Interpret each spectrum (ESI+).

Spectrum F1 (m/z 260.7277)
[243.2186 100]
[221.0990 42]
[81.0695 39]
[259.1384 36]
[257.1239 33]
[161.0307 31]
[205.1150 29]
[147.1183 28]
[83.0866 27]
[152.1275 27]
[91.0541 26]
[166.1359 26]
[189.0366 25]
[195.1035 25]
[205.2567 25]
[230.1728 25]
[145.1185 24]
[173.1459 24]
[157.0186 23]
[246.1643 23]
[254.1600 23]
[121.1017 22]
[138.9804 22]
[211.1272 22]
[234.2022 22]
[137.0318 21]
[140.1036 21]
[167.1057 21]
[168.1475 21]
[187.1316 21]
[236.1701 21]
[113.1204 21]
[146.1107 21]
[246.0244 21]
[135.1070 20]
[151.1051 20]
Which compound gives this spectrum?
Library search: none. Formula: undetermined. Observed at 4.2 min.

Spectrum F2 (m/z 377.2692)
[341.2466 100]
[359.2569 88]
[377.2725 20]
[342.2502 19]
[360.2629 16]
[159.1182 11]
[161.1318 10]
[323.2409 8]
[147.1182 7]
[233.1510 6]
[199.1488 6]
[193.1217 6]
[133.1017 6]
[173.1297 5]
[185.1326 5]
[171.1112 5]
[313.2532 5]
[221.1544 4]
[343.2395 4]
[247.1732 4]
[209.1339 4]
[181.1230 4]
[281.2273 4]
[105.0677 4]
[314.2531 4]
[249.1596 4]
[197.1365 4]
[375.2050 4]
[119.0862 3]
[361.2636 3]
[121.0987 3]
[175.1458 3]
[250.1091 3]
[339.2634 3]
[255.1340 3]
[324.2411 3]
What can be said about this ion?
Likely formula C23H36O4 ([M+H]+, ion C23H37O4+). Class: Steroids and steroid derivatives. Observed at 4.2 min.
Fragment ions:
- 377.2725: C23H37O4+ precursor
- 359.2569: C23H35O3+ loss of H2O
- 341.2466: C23H33O2+ loss of 2 H2O
- 313.2532: C22H33O+ loss of CH2O2 + H2O
- 221.1544: C14H21O2+ loss of C9H16O2
- 199.1488: C15H19+ loss of C8H18O4
- 193.1217: C12H17O2+ loss of C11H20O2
- 185.1326: C14H17+ loss of C9H20O4
- 161.1318: C12H17+
- 133.1017: C10H13+

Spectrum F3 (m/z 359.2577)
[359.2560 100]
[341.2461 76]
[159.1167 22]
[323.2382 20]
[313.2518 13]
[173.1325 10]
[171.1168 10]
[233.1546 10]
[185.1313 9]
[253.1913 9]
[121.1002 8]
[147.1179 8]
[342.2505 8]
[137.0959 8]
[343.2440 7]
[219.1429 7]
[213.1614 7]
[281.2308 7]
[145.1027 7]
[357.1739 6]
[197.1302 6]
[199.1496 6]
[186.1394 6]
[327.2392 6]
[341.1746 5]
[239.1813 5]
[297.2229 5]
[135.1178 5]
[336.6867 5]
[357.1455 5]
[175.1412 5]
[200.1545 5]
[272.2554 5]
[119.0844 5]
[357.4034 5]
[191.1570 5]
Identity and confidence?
Composition C23H35O3+; not identified further. Observed at 4.2 min.

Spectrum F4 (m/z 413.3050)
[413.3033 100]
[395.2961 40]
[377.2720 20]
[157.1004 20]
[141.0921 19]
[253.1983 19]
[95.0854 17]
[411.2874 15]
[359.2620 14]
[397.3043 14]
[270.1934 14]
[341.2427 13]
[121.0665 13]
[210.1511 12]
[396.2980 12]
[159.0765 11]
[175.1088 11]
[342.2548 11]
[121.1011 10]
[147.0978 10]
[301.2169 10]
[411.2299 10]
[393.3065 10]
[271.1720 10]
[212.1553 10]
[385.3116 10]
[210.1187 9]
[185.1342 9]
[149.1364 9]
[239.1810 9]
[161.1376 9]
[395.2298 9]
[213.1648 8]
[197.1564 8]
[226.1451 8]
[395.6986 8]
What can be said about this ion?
Likely formula C27H40O3 ([M+H]+, ion C27H41O3+). Observed at 4.2 min.

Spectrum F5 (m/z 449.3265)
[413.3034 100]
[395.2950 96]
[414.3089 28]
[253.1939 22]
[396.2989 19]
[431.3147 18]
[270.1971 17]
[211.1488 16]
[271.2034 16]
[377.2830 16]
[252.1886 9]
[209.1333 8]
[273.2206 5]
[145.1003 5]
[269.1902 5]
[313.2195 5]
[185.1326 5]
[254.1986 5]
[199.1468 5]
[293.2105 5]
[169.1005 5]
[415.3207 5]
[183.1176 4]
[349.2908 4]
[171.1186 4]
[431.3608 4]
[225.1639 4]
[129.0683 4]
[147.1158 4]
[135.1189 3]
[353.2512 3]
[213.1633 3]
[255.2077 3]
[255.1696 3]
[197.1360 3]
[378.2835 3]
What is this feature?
Composition C27H45O5+; not identified further. Observed at 4.2 min.

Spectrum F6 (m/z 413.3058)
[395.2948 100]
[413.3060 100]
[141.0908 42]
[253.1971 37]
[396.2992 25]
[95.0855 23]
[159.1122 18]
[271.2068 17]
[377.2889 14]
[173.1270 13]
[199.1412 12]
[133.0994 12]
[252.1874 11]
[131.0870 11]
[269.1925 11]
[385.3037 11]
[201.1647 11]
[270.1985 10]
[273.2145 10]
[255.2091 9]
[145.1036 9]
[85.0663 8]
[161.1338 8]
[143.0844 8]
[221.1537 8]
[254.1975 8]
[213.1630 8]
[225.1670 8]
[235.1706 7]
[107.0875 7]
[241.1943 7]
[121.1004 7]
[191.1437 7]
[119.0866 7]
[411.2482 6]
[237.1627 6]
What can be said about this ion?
Ion formula probably C27H41O3+. Observed at 4.2 min.
Fragment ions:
- 413.3060: C27H41O3+ precursor
- 395.2948: C27H39O2+ loss of H2O
- 271.2068: C19H27O+ loss of C8H14O2
- 270.1985: C19H26O+•
- 252.1874: C19H24+•
- 241.1943: C18H25+ loss of C9H16O3
- 221.1537: C14H21O2+ loss of C13H20O
- 213.1630: C16H21+
- 201.1647: C15H21+
- 191.1437: C13H19O+
- 141.0908: C8H13O2+
- 121.1004: C9H13+
- 95.0855: C7H11+

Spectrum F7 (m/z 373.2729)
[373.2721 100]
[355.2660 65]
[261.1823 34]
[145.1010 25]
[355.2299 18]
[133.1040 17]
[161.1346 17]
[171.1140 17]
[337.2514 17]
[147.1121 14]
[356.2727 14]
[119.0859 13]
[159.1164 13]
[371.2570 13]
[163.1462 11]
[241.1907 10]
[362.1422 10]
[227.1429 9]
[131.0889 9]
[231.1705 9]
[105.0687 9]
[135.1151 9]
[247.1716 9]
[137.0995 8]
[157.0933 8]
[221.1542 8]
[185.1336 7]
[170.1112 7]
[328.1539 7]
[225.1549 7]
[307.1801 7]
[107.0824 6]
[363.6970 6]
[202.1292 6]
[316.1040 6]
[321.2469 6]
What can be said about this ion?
Composition C24H37O3+; not identified further. Observed at 4.2 min.

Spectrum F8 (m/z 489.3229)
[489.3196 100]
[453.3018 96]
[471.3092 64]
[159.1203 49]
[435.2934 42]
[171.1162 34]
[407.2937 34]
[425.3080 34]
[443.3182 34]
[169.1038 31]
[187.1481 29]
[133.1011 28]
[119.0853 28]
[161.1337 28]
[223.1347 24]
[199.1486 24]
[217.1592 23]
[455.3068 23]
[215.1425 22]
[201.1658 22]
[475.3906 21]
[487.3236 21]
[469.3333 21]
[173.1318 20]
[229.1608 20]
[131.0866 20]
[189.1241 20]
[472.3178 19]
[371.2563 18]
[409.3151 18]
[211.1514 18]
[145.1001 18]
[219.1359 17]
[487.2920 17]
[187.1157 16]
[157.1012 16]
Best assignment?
Composition C29H45O6+; not identified further. A better scan would help confirm this. Observed at 4.2 min.

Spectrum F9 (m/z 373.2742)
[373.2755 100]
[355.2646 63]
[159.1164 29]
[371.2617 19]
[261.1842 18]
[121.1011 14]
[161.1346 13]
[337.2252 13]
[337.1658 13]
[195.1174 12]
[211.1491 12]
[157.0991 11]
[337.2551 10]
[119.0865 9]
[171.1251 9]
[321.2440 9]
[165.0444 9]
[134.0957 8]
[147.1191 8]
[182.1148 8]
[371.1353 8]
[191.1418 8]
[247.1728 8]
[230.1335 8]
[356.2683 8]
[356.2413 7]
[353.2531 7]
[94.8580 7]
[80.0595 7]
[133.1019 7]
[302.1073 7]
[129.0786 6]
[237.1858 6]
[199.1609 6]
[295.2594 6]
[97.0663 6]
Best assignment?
Ion formula probably C24H37O3+. Observed at 4.2 min.

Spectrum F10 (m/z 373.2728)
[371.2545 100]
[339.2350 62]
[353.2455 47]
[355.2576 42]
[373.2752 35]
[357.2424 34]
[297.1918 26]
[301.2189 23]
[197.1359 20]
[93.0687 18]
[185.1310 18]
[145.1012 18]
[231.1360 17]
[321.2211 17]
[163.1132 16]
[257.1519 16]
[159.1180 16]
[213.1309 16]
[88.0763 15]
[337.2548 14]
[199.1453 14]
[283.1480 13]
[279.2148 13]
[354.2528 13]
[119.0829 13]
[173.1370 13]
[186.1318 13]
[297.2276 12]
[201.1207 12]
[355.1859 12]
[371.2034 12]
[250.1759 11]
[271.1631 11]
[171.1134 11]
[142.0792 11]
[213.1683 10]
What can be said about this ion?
Ion formula probably C24H37O3+. Observed at 4.2 min.

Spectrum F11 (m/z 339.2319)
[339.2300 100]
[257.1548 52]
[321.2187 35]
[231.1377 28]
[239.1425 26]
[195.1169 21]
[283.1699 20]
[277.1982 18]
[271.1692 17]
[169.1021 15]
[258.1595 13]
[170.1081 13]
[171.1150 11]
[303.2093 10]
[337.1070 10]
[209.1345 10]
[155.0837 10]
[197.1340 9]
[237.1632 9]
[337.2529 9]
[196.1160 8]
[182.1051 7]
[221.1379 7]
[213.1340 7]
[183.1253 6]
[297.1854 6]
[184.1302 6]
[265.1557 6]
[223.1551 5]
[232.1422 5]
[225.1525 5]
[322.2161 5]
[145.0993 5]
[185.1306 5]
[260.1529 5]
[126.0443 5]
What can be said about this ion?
Composition C23H31O2+; not identified further. Observed at 4.3 min.

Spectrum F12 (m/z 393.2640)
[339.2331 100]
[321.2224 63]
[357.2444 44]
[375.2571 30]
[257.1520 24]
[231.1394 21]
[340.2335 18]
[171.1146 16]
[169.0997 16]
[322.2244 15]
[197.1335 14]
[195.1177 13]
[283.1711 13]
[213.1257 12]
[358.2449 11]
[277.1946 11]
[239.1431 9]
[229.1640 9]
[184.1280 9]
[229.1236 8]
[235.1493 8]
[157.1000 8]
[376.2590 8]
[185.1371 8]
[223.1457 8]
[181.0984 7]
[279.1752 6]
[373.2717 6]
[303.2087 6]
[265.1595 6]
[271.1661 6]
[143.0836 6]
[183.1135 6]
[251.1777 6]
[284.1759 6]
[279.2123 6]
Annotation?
Composition C23H37O5+; not identified further. A better scan would help confirm this. Observed at 4.3 min.

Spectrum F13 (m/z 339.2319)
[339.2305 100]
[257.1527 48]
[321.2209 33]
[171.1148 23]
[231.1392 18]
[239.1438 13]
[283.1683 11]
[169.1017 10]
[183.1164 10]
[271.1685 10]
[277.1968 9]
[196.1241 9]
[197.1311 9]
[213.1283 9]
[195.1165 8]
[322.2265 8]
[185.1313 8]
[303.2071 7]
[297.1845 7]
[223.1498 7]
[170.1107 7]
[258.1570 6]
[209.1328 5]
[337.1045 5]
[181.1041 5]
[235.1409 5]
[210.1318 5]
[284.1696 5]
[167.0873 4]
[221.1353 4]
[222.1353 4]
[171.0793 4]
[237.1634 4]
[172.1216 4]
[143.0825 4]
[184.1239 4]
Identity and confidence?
Ion formula probably C23H31O2+. A better scan would help confirm this. Observed at 4.3 min.
Fragment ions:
- 339.2305: C23H31O2+ precursor
- 321.2209: C23H29O+ loss of H2O
- 297.1845: C20H25O2+ loss of C3H6
- 283.1683: C19H23O2+ loss of C4H8
- 271.1685: C18H23O2+ loss of C5H8
- 257.1527: C17H21O2+ loss of C6H10
- 239.1438: C17H19O+ loss of C6H12O
- 237.1634: C18H21+ loss of C5H10O2
- 213.1283: C15H17O+ loss of C8H14O
- 209.1328: C16H17+ loss of C7H14O2
- 196.1241: C15H16+•
- 195.1165: C15H15+ loss of C8H16O2
- 183.1164: C14H15+ loss of C9H16O2
- 169.1017: C13H13+ loss of C10H18O2

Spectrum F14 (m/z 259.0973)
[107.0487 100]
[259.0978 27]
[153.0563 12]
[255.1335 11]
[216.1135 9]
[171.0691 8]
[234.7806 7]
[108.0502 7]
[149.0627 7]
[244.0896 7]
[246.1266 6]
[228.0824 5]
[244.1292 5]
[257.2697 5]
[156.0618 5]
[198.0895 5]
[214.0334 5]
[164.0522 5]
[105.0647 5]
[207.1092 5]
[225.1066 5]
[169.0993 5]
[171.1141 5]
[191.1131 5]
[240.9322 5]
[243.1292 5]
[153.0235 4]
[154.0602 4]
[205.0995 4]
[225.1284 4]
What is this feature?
Composition C15H15O4+; not identified further. A better scan would help confirm this. Observed at 4.3 min.
Fragment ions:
- 259.0978: C15H15O4+ precursor
- 107.0487: C7H7O+ loss of C8H8O3

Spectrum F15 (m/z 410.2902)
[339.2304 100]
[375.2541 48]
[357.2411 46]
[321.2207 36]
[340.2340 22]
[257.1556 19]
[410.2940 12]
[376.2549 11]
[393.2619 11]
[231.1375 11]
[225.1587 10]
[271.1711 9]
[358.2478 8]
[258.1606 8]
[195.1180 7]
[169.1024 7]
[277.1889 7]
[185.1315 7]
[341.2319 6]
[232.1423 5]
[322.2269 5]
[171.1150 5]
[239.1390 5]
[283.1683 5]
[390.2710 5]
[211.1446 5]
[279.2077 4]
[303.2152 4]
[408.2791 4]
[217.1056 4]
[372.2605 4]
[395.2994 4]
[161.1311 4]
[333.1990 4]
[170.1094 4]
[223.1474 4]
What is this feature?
Likely formula C23H36O5 ([M+NH4]+, ion C23H40NO5+). Observed at 4.3 min.

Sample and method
Organism or sample type: Mus musculus
Acquired on: maXis
Study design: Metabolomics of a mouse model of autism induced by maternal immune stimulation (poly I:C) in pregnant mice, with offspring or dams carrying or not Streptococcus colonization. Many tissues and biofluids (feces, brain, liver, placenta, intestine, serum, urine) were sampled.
Sample metadata: material: cecum; treatment: poly I:C, no Streptococcus
Data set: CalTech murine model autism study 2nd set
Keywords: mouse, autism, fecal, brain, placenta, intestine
